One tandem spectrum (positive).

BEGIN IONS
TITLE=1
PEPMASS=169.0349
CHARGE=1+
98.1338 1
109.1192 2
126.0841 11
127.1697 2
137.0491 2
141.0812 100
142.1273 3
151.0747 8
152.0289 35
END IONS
Ion formula probably C5H5N4O3+. This scan alone may not settle the call. Some main peaks are unassigned, so the spectrum may be mixed. Elutes at 219 s.

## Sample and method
Organism or sample type: Homo sapiens
Acquired on: LTQ Orbitrap Velos (Thermo Scientific)
Sample metadata: material: maternal plasma
Study: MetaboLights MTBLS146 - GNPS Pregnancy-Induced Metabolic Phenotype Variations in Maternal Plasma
Tags: Homo sapiens
